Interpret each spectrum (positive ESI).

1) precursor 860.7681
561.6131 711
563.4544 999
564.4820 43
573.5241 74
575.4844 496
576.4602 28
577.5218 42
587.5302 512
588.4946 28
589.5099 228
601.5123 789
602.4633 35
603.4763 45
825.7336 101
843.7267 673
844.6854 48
Ion formula probably C54H102NO6+. RT = 27.3 min

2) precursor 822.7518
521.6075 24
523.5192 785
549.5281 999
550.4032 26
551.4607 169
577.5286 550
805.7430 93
Ion formula probably C51H100NO6+. A better scan would help confirm this. RT = 27.5 min

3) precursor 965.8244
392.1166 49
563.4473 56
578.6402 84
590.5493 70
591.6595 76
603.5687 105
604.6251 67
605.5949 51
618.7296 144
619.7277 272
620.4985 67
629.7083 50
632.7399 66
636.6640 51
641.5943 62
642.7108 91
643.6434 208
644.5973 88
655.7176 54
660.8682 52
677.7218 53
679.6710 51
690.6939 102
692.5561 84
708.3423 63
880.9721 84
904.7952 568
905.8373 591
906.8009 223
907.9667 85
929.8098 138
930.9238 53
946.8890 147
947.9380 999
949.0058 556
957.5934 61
Ion formula probably C61H109N2O6+. Another ion of the same compound would help confirm this. RT = 27.4 min

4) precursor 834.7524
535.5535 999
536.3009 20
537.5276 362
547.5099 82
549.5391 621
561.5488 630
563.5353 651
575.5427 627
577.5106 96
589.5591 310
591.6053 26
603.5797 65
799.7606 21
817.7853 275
Ion formula probably C52H100NO6+. RT = 27.3 min

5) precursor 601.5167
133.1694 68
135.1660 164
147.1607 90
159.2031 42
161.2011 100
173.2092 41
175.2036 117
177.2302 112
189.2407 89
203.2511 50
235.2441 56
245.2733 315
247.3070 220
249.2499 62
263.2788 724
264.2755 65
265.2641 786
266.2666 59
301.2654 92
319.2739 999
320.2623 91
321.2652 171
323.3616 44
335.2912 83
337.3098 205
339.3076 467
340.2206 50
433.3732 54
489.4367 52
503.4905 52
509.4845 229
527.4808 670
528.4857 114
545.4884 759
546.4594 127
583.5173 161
Ion formula probably C39H69O4+. A better scan would help confirm this. Much of the strong signal is not assigned to this ion. RT = 27.6 min

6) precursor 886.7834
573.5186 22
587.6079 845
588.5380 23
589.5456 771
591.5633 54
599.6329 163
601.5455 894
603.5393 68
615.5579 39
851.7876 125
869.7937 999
The ion is C56H104NO6+. A better scan would help confirm this. RT = 27.3 min

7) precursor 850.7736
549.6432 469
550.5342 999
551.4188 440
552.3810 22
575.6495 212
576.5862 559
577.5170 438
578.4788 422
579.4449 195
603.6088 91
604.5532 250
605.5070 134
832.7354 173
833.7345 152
Ion formula probably C53H102NO6+. The selected precursor is its M+2 isotope peak. RT = 27.5 min

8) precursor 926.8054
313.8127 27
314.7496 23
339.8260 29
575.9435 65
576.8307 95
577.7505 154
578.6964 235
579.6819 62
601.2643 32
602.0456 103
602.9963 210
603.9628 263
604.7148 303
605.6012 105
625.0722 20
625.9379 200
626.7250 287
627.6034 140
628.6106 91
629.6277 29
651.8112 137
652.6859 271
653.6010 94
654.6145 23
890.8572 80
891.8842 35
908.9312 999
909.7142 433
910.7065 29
Ion formula probably C59H106NO6+. The selected precursor is its M+2 isotope peak. RT = 27.4 min

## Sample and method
Organism or sample type: Homo sapiens
Method: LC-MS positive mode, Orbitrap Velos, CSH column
Material: plasma
Extract: modified Folch chloroform/methanol
Title: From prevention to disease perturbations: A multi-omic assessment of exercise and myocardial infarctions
